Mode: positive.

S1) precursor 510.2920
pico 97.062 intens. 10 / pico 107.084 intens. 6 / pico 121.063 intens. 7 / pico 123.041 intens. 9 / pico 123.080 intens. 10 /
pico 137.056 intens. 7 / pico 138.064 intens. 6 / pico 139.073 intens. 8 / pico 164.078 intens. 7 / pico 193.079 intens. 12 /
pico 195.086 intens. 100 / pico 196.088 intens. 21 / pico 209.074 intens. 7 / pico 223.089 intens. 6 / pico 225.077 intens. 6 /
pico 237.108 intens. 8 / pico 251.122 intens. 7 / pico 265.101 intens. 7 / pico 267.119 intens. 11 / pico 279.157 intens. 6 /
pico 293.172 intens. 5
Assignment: Fragments with one fitting formula: 107.084 C8H11+. Observed at 364 s.

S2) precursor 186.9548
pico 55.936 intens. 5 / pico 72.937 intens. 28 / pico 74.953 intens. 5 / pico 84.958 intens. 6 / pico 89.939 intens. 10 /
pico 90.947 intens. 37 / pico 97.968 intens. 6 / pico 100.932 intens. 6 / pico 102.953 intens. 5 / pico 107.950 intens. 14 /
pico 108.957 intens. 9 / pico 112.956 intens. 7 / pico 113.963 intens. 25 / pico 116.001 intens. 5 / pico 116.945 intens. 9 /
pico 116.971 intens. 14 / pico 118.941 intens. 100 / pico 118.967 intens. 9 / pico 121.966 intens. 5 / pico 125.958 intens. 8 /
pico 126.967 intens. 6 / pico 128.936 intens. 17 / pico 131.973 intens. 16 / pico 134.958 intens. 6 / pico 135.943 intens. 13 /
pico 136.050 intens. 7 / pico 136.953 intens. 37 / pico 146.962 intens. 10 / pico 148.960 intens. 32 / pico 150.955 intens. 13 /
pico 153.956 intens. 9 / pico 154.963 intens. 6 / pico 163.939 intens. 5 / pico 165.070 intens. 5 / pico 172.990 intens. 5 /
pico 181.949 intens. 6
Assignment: Likely inorganic or metal-containing ion. Observed at 745 s.

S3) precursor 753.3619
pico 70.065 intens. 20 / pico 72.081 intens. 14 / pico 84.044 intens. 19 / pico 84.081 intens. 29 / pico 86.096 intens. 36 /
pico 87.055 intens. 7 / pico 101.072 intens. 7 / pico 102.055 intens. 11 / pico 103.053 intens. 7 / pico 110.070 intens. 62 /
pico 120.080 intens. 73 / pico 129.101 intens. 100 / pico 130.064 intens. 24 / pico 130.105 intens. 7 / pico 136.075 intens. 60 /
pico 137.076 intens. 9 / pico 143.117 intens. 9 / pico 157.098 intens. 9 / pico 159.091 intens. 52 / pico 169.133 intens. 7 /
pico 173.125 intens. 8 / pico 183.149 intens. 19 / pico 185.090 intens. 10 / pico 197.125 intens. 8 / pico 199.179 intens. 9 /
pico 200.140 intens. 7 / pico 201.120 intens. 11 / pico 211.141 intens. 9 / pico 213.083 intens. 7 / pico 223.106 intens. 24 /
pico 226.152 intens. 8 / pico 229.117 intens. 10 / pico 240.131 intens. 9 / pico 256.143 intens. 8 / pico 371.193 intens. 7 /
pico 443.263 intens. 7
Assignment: Fragments with one fitting formula: 159.091 C10H11N2+, 143.117 C7H15N2O+, 136.075 C8H10NO+, 130.064 C9H8N+, 129.101 C6H13N2O+, 120.080 C8H10N+, 110.070 C5H8N3+, 103.053 C8H7+, 87.055 C3H7N2O+, 86.096 C5H12N+, 84.044 C4H6NO+. Often a marker: 159.091 (tryptophan immonium), 136.075 (tyrosine immonium), 130.064 (indole methylene); isomers are possible. Observed at 287 s.

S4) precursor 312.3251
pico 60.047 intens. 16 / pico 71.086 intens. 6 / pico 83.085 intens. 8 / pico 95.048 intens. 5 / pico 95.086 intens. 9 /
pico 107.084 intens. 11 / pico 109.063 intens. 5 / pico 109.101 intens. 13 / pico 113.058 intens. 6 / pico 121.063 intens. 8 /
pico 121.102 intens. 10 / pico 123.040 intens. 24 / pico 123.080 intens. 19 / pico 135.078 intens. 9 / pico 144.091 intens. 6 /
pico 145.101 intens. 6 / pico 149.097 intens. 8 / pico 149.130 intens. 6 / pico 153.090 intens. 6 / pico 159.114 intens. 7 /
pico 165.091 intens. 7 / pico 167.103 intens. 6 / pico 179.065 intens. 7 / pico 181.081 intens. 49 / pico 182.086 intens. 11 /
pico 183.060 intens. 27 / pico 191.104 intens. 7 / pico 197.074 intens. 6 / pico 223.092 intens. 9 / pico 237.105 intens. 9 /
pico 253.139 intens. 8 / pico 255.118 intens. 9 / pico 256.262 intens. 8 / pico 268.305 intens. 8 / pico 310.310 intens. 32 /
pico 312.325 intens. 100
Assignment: Ion formula probably C20H42NO+. This spectrum alone may not be enough to confirm it. Observed at 636 s.

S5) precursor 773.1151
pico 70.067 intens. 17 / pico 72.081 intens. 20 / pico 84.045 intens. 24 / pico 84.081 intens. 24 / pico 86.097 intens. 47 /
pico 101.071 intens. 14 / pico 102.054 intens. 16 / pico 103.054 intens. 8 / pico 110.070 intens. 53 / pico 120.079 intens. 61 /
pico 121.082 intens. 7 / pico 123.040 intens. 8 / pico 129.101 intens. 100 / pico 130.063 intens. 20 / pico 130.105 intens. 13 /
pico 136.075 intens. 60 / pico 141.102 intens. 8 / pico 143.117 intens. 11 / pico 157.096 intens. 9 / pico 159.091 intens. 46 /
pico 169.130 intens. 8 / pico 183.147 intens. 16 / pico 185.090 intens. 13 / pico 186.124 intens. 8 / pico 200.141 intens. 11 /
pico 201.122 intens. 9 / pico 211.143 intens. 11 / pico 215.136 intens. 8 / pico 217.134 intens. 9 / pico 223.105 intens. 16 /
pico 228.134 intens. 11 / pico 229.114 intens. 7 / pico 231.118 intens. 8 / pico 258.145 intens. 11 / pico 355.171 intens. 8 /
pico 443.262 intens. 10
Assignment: Fragments with one fitting formula: 157.096 C7H13N2O2+, 136.075 C8H10NO+, 129.101 C6H13N2O+, 110.070 C5H8N3+, 102.054 C4H8NO2+, 101.071 C4H9N2O+. Often a marker: 136.075 (tyrosine immonium), 110.070 (histidine immonium); isomers are possible. Observed at 289 s.

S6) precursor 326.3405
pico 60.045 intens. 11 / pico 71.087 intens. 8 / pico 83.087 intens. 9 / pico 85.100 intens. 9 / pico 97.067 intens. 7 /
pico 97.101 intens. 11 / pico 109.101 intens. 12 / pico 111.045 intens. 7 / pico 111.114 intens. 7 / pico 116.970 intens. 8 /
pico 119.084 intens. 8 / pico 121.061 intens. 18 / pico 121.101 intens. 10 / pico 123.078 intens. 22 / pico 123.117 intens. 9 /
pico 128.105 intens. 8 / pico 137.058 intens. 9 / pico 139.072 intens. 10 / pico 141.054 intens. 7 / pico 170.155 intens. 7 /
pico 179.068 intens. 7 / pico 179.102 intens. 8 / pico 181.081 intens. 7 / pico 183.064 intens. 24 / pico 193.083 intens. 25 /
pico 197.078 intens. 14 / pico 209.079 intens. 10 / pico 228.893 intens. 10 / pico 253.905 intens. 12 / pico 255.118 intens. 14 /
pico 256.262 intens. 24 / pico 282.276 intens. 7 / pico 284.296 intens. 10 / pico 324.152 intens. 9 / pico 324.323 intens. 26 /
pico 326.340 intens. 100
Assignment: Fragments with one fitting formula: 119.084 C9H11+, 97.101 C7H13+, 85.100 C6H13+. Observed at 591 s.

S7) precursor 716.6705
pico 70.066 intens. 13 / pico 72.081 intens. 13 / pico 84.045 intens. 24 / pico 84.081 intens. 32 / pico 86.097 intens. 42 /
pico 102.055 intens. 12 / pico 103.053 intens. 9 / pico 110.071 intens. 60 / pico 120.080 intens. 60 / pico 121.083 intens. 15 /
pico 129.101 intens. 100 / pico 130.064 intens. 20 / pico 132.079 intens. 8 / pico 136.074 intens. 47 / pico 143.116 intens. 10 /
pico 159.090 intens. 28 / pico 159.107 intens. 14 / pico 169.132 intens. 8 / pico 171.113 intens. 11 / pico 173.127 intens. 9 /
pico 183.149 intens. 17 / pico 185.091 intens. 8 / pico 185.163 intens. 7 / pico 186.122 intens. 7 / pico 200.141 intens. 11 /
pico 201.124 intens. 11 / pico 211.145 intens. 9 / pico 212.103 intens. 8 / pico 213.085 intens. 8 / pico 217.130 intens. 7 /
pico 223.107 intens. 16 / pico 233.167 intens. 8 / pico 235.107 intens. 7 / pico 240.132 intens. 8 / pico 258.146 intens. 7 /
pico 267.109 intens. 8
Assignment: Fragments with one fitting formula: 169.132 C9H17N2O+, 143.116 C7H15N2O+, 136.074 C8H10NO+, 132.079 C9H10N+, 130.064 C9H8N+, 129.101 C6H13N2O+, 120.080 C8H10N+, 103.053 C8H7+. Often a marker: 136.074 (tyrosine immonium), 130.064 (indole methylene), 120.080 (phenylalanine immonium); isomers are possible. Observed at 288 s.

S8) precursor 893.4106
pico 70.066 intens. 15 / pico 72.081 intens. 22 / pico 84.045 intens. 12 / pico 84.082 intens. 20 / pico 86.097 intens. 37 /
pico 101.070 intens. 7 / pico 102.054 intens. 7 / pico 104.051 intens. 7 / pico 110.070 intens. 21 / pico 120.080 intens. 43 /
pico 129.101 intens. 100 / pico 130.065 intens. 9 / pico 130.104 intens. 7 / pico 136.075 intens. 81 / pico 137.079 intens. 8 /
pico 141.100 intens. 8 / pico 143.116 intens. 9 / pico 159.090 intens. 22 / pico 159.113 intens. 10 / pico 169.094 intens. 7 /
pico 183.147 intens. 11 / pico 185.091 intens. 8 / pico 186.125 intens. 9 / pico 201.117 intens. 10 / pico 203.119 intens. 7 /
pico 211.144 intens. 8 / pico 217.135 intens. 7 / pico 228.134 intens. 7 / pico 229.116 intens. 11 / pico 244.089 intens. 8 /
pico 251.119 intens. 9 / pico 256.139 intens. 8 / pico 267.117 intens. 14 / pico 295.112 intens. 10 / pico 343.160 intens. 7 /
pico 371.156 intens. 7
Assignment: Fragments with one fitting formula: 159.090 C10H11N2+, 136.075 C8H10NO+, 129.101 C6H13N2O+, 120.080 C8H10N+, 110.070 C5H8N3+, 102.054 C4H8NO2+, 101.070 C4H9N2O+. Often a marker: 159.090 (tryptophan immonium), 136.075 (tyrosine immonium), 120.080 (phenylalanine immonium); isomers are possible. Observed at 288 s.

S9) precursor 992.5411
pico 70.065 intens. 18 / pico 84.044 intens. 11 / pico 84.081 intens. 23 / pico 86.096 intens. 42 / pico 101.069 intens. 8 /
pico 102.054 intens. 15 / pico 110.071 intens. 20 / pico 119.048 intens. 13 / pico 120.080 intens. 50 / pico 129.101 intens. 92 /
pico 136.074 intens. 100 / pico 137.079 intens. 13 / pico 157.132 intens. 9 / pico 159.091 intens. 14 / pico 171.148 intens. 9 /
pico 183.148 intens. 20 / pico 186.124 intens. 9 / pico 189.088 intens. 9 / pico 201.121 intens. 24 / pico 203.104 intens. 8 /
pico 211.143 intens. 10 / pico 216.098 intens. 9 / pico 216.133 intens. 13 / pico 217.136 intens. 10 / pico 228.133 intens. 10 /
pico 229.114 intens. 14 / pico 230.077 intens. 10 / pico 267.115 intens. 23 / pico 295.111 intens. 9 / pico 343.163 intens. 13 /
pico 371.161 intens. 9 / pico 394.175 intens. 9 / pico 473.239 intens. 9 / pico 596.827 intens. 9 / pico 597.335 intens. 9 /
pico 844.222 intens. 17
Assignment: Fragments with one fitting formula: 171.148 C9H19N2O+, 136.074 C8H10NO+, 119.048 C8H7O+, 110.071 C5H8N3+, 102.054 C4H8NO2+, 86.096 C5H12N+, 84.081 C5H10N+, 84.044 C4H6NO+. Often a marker: 136.074 (tyrosine immonium), 110.071 (histidine immonium), 86.096 (leucine or isoleucine immonium); isomers are possible. Observed at 287 s.

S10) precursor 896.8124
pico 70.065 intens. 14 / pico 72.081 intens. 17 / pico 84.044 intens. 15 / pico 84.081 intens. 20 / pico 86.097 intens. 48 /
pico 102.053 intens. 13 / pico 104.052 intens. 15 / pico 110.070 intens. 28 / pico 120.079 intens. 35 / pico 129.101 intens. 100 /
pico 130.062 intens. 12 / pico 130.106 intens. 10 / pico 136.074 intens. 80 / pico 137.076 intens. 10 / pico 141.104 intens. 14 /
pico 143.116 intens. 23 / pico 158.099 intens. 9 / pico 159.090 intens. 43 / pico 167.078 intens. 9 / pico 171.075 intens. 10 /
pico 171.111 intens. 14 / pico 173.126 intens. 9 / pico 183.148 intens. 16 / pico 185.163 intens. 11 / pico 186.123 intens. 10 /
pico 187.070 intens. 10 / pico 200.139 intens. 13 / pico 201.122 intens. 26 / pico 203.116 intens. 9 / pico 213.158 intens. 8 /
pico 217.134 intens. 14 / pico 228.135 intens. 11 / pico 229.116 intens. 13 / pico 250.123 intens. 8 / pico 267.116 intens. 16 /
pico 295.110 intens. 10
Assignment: Fragments with one fitting formula: 171.075 C7H11N2O3+, 136.074 C8H10NO+, 129.101 C6H13N2O+, 120.079 C8H10N+, 110.070 C5H8N3+. Often a marker: 136.074 (tyrosine immonium), 120.079 (phenylalanine immonium), 110.070 (histidine immonium); isomers are possible. Observed at 291 s.

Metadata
Instrument: maXis
Run type: blank
Study: Rat Pelvic Floor Muscles Test Dataset Upload 2
Tags: rat, pelvic floor muscles, pregnancy
